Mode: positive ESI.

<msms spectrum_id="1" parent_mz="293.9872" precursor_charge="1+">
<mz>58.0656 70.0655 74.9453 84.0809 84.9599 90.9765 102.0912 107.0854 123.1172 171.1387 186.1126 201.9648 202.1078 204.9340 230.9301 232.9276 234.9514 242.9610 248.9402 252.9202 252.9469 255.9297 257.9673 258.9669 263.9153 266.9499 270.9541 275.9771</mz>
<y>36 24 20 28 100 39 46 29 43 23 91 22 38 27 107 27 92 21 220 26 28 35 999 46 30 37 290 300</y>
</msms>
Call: Reads as inorganic or metal-containing ion. RT 189 s.

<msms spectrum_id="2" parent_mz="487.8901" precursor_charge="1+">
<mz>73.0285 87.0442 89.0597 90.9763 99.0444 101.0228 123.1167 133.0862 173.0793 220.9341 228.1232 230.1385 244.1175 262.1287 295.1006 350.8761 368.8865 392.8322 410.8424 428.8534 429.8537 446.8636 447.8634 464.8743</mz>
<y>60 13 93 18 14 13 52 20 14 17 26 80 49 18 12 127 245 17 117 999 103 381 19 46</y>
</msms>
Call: Reads as inorganic or metal-containing ion. RT 190 s.

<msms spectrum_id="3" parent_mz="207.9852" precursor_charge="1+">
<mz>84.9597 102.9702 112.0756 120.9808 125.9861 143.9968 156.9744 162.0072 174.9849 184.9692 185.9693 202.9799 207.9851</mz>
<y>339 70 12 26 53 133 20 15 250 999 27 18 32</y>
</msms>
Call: Reads as inorganic or metal-containing ion. RT 188 s.

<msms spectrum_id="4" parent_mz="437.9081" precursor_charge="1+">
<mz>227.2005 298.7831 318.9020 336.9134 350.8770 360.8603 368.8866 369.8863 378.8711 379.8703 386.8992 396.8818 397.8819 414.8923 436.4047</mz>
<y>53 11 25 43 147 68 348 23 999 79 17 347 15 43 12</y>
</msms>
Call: Reads as inorganic or metal-containing ion. RT 191 s.

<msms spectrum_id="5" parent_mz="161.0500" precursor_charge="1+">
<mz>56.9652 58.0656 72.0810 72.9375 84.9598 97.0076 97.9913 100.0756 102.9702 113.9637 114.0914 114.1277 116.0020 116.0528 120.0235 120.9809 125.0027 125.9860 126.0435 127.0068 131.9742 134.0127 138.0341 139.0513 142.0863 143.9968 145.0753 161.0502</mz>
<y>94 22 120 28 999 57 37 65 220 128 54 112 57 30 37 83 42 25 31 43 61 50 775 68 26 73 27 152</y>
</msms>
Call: Fragments with one fitting formula: 100.0756 C5H10NO+. RT 193 s.

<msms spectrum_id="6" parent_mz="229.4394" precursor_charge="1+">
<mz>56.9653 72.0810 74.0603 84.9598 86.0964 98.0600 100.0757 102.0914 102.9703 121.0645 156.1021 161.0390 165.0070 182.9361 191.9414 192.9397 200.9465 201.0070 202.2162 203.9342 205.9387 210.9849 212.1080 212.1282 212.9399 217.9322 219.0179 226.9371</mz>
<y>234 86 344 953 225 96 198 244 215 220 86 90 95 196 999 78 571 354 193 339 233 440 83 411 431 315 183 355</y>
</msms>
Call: Not annotated. RT 186 s.

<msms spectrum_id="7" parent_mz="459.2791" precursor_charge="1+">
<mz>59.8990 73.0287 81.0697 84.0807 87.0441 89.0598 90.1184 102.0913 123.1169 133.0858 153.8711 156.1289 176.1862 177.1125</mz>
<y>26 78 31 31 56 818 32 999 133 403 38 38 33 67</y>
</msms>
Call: Composition C20H43O11+; not identified further. This scan alone may not settle the call. RT 186 s.
Peak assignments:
  73.0287 C3H5O2+
  87.0441 C4H7O2+
  89.0598 C4H9O2+
  123.1169 C9H15+
  133.0858 C6H13O3+
  177.1125 C8H17O4+

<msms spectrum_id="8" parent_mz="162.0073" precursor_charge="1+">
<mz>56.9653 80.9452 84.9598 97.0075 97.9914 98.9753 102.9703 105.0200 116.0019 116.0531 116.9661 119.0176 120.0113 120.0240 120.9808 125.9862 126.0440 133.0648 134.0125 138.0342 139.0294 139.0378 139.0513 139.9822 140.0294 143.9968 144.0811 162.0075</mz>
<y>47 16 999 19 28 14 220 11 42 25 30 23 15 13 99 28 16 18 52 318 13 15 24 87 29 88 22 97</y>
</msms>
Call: Reads as metal adduct ion. RT 185 s.

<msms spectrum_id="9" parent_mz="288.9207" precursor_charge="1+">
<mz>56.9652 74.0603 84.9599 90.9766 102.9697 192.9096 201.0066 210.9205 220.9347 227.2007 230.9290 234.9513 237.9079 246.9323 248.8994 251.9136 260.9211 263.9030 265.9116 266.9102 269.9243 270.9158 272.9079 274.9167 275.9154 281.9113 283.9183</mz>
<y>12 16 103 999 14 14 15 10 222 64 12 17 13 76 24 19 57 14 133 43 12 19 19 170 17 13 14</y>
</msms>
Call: Reads as inorganic or metal-containing ion. RT 188 s.

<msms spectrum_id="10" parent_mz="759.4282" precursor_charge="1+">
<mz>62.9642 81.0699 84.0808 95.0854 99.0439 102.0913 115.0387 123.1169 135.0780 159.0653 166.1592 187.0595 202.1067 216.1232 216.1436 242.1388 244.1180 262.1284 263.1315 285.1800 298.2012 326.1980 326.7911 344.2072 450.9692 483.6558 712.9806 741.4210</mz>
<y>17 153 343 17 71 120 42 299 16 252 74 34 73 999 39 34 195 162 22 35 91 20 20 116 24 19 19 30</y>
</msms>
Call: Tentative composition C38H59N6O10+. Another ion of the same compound would help confirm this. RT 192 s.
Peak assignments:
  81.0699 C6H9+
  84.0808 C5H10N+
  99.0439 C5H7O2+
  102.0913 C5H12NO+
  115.0387 C5H7O3+
  123.1169 C9H15+
  159.0653 C7H11O4+
  166.1592 C11H20N+
  202.1067 C9H16NO4+

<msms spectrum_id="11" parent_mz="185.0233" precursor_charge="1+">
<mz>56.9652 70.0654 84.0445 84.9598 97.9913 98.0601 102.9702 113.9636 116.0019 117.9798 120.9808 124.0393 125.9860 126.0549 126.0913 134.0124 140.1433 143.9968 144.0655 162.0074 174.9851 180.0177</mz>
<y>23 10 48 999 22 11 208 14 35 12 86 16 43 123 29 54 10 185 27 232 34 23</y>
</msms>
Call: Reads as calcium adduct ion (CaC5H9N2O3+). RT 187 s.

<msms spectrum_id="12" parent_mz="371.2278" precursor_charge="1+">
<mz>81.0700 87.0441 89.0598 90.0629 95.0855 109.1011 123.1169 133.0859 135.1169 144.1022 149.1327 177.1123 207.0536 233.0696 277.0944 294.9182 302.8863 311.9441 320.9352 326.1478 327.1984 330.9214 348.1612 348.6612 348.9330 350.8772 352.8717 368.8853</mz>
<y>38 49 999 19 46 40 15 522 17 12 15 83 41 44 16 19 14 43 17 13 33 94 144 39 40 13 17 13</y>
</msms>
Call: Likely Octaethylene glycol, OCCOCCOCCOCCOCCOCCOCCOCCO (C16H34O9, [M+H]+). Class: Organooxygen compounds. RT 186 s.
Structure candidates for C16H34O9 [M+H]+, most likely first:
  Octaethylene glycol, OCCOCCOCCOCCOCCOCCOCCOCCO (88%)
  none of these (12%)
Peak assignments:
  87.0441 C4H7O2+
  89.0598 C4H9O2+
  95.0855 C7H11+
  133.0859 C6H13O3+
  177.1123 C8H17O4+

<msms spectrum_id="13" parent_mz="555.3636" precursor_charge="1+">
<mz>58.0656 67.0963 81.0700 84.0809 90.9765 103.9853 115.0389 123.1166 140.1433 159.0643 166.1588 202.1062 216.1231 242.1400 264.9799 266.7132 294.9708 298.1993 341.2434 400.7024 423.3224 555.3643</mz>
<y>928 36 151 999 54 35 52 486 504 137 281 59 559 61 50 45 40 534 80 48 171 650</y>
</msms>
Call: C29H51N2O8+; most likely C29H50N2O8 as [M+H]+. No structure assigned. RT 191 s.
Peak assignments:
  58.0656 C3H8N+
  81.0700 C6H9+
  84.0809 C5H10N+
  115.0389 C5H7O3+
  123.1166 C9H15+
  140.1433 C9H18N+
  159.0643 C7H11O4+
  166.1588 C11H20N+
  216.1231 C10H18NO4+
  341.2434 C18H33N2O4+
  423.3224 C24H43N2O4+
  555.3643 C29H51N2O8+ precursor

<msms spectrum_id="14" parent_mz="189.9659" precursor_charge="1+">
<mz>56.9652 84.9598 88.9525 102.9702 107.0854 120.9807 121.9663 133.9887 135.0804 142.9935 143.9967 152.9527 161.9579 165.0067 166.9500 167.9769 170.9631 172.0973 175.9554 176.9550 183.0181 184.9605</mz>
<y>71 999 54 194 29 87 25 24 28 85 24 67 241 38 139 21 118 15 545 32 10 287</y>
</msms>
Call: Reads as inorganic or metal-containing ion. RT 187 s.

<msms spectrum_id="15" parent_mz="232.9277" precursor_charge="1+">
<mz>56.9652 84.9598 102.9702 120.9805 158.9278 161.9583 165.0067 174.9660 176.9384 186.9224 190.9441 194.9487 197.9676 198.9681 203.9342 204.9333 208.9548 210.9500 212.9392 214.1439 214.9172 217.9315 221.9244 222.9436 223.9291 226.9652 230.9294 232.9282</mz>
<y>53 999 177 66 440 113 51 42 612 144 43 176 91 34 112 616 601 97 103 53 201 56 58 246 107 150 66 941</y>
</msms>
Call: Reads as inorganic or metal-containing ion. RT 192 s.

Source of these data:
Instrument: Q Exactive
Study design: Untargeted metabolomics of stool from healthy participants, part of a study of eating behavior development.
Run type: blank
Method: C18 RP-UHPLC, Q Exactive, positive mode
Data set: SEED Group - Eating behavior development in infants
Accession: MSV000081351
